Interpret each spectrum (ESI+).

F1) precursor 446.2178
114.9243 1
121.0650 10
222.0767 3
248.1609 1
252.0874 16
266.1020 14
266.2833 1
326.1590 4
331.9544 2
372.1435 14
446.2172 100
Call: Tentative formulas, best first: C24H32NO7+ (79% of fragment height). Under C24H32NO7+: fragment formulas: 372.1435 C20H22NO6+, 326.1590 C16H24NO6+, 266.1020 C13H16NO5+, 252.0874 C12H14NO5+, 222.0767 C11H12NO4+, 121.0650 C8H9O+. Eluted at 327 s.

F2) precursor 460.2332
121.0649 19 C8H9O+
208.0968 7 C11H14NO3+
222.1123 10 C12H16NO3+
248.0913 5 C13H14NO4+
266.1022 89 C13H16NO5+ (C12H18O2 lost)
386.1592 7 C21H24NO6+ (C4H10O lost)
460.2331 100 C25H34NO7+ (precursor)
Call: Ion formula probably C25H34NO7+. Eluted at 330 s.

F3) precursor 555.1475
333.0788 100 C11H18NaO10+
335.0946 55 C11H20NaO10+
469.1483 10 C23H26NaO9+ (C3H2O3 lost)
511.1571 46 C25H28NaO10+ (CO2 lost)
555.1503 35 C26H28NaO12+ (precursor)
Call: Ion formula probably C26H28NaO12+. Eluted at 330 s.

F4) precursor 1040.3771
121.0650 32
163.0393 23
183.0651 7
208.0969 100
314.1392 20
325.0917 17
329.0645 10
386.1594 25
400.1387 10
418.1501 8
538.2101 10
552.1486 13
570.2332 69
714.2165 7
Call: Small ions: 121.0650 C8H9O+. Eluted at 333 s.

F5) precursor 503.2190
146.0600 11 C9H8NO+
188.0706 45 C11H10NO2+
316.1541 100 C18H22NO4+ (C11H9NO2 lost)
503.2177 36 C29H31N2O6+ (precursor)
Call: Ion formula probably C29H31N2O6+. Eluted at 334 s.

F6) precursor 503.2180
121.0650 4 C8H9O+
146.0601 13 C9H8NO+
188.0706 42 C11H10NO2+
316.1543 100 C18H22NO4+ (C11H9NO2 lost)
503.2178 35 C29H31N2O6+ (precursor)
Call: Ion formula probably C29H31N2O6+. Eluted at 336 s.

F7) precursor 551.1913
121.0650 45 C8H9O+
165.0547 100 C9H9O3+
371.1127 6 C20H19O7+ (C10H12O3 lost)
445.1277 5 C26H21O7+ (C4H10O3 lost)
477.1547 21 C27H25O8+ (C3H6O2 lost)
509.1812 6 C28H29O9+ (C2H2O lost)
Call: Ion formula probably C30H31O10+. Eluted at 337 s.

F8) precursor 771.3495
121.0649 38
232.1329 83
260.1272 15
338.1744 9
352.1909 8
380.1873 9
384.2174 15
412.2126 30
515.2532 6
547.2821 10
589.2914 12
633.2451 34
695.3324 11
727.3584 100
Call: Mass differences fit CO2 to 727.3584. Small ions: 121.0649 C8H9O+. Eluted at 340 s.

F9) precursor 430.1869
87.0446 6 C4H7O2+
121.0650 8 C8H9O+
164.0706 14 C9H10NO2+
250.1073 100 C13H16NO4+ (C10H12O3 lost)
356.1492 14 C20H22NO5+ (C3H6O2 lost)
Call: Ion formula probably C23H28NO7+. Eluted at 340 s.

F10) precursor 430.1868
87.0446 5 C4H7O2+
121.0650 7 C8H9O+
164.0706 12 C9H10NO2+
250.1073 100 C13H16NO4+ (C10H12O3 lost)
356.1490 12 C20H22NO5+ (C3H6O2 lost)
Call: Ion formula probably C23H28NO7+. Eluted at 341 s.

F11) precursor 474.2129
121.0651 26 C8H9O+
131.0340 46 C5H7O4+
164.0708 12 C9H10NO2+
222.0756 7 C11H12NO4+
234.0760 43 C12H12NO4+
236.0916 11 C12H14NO4+
280.0816 61 C13H14NO6+ (C12H18O2 lost)
294.0971 100 C14H16NO6+ (C11H16O2 lost)
340.1186 5 C19H18NO5+ (C6H14O3 lost)
400.1388 22 C21H22NO7+ (C4H10O lost)
474.2108 55 C25H32NO8+ (precursor)
Call: Ion formula probably C25H32NO8+. Eluted at 341 s.

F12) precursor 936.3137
109.0287 5 C6H5O2+
121.0647 4 C8H9O+
127.0390 10 C6H7O3+
147.0440 100 C9H7O2+
151.0389 5 C8H7O3+
165.0546 45 C9H9O3+
255.0652 5 C15H11O4+
395.0970 47 C18H19O10+
Call: Likely formula C43H50O22 ([M+NH4]+, ion C43H54NO22+). Eluted at 342 s.

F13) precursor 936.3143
109.0288 6 C6H5O2+
121.0650 6 C8H9O+
127.0388 10 C6H7O3+
147.0441 100 C9H7O2+
165.0546 47 C9H9O3+
395.0974 48 C18H19O10+
Call: Likely formula C43H50O22 ([M+NH4]+, ion C43H54NO22+). Eluted at 343 s.

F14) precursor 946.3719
85.0289 5 C4H5O2+
121.0650 93 C8H9O+
129.0547 5 C6H9O3+
163.0390 100 C9H7O3+
167.0706 6 C9H11O3+
187.0751 10 C12H11O2+
213.0913 6 C14H13O2+
231.1013 8 C14H15O3+
307.0812 9 C15H15O7+
325.0913 29 C15H17O8+
433.1844 5
Call: Likely formula C23H28O10 ([2M+NH4]+, ion C46H60NO20+). This ion alone may not settle the call. Eluted at 343 s.

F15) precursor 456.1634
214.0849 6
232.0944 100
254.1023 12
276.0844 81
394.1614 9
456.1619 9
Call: Tentative formulas, best first: C22H27NNaO8+ (93% of fragment height). The first would be C22H27NO8 as [M+Na]+. Under C22H27NNaO8+: fragment formulas: 394.1614 C21H25NNaO5+, 276.0844 C12H15NNaO5+, 254.1023 C12H16NO5+, 232.0944 C11H15NNaO3+, 214.0849 C11H13NNaO2+. Eluted at 343 s.

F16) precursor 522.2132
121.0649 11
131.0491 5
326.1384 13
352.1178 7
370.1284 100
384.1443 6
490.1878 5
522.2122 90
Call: Tentative formulas, best first: C29H32NO8+ (97% of fragment height). Under C29H32NO8+: main product ions: 490.1878 C28H28NO7+, 384.1443 C21H22NO6+, 370.1284 C20H20NO6+, 352.1178 C20H18NO5+, 326.1384 C19H20NO4+, 131.0491 C9H7O+, 121.0649 C8H9O+. Eluted at 344 s.

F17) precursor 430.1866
87.0445 5 C4H7O2+
121.0647 9 C8H9O+
164.0706 13 C9H10NO2+
250.1073 100 C13H16NO4+ (C10H12O3 lost)
356.1500 11 C20H22NO5+ (C3H6O2 lost)
Call: Ion formula probably C23H28NO7+. Eluted at 344 s.

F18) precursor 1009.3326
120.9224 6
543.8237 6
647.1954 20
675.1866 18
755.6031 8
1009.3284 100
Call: Ion formula probably C50H57O22+. This ion alone may not settle the call. Eluted at 344 s.

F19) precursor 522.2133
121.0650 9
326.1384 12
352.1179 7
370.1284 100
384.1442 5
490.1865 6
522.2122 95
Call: Tentative formulas, best first: C29H32NO8+ (100% of fragment height). Under C29H32NO8+: peaks explained: 490.1865 C28H28NO7+, 384.1442 C21H22NO6+, 370.1284 C20H20NO6+, 352.1179 C20H18NO5+, 326.1384 C19H20NO4+, 121.0650 C8H9O+. Eluted at 345 s.

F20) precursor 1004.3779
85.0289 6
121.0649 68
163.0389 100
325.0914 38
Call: Small ions: 121.0649 C8H9O+, 85.0289 C4H5O2+. Eluted at 345 s.

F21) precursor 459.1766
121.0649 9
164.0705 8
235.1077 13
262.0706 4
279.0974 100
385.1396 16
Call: Tentative formulas, best first: C23H27N2O8+ (91% of fragment height). The first would be C23H26N2O8 as [M+H]+. Under C23H27N2O8+: main product ions: 385.1396 C20H21N2O6+, 279.0974 C13H15N2O5+, 262.0706 C13H12NO5+, 235.1077 C12H15N2O3+, 164.0705 C9H10NO2+, 121.0649 C8H9O+. Eluted at 346 s.

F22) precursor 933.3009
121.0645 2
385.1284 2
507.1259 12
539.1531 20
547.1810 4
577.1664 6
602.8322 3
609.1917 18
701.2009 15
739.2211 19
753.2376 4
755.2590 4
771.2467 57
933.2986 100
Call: Ion formula probably C44H53O22+. This scan alone may not settle the call. Eluted at 347 s.

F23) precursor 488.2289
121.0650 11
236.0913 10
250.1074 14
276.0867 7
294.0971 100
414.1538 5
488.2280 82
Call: Tentative formulas, best first: C26H34NO8+ (94% of fragment height). Under C26H34NO8+: peaks explained: 414.1538 C22H24NO7+, 294.0971 C14H16NO6+, 276.0867 C14H14NO5+, 250.1074 C13H16NO4+, 236.0913 C12H14NO4+, 121.0650 C8H9O+. Eluted at 347 s.

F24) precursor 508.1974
121.0650 8 C8H9O+
123.0442 5 C7H7O2+
147.0440 5 C9H7O2+
164.0706 39 C9H10NO2+
165.0547 18 C9H9O3+
328.1178 100 C18H18NO5+ (C10H12O3 lost)
434.1601 15 C25H24NO6+ (C3H6O2 lost)
Call: Ion formula probably C28H30NO8+. This ion alone may not settle the call. Eluted at 347 s.

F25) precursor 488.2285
121.0650 10 C8H9O+
236.0915 10 C12H14NO4+
250.1073 14 C13H16NO4+
276.0868 6 C14H14NO5+
294.0970 100 C14H16NO6+ (C12H18O2 lost)
414.1540 4 C22H24NO7+ (C4H10O lost)
488.2278 83 C26H34NO8+ (precursor)
Call: Ion formula probably C26H34NO8+. This ion alone may not settle the call. Eluted at 348 s.

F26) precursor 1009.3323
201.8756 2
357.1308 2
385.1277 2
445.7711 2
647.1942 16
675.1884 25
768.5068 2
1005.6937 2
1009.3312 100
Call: Ion formula probably C50H57O22+. This ion alone may not settle the call. Eluted at 349 s.

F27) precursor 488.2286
121.0649 11 C8H9O+
236.0914 9 C12H14NO4+
250.1072 13 C13H16NO4+
276.0880 6
294.0971 100 C14H16NO6+ (C12H18O2 lost)
414.1534 5
488.2279 92 C26H34NO8+ (precursor)
Call: Ion formula probably C26H34NO8+. This ion alone may not settle the call. Eluted at 349 s.

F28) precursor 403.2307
121.0648 1 C8H9O+
331.2088 13 C15H32NaO6+ (C3H4O2 lost)
357.1304 4
385.1259 5
403.2300 100 C18H36NaO8+ (precursor)
Call: Ion formula probably C18H36NaO8+. This scan alone may not settle the call. Eluted at 349 s.

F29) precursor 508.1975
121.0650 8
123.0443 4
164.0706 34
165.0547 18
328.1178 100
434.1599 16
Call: Tentative formulas, best first: C28H30NO8+ (100% of fragment height). Under C28H30NO8+: peaks explained: 434.1599 C25H24NO6+, 328.1178 C18H18NO5+, 165.0547 C9H9O3+, 164.0706 C9H10NO2+, 123.0443 C7H7O2+, 121.0650 C8H9O+. Eluted at 350 s.

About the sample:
Sample origin: Osmanthus fragrans
Mass spectrometer: Orbitrap Fusion
This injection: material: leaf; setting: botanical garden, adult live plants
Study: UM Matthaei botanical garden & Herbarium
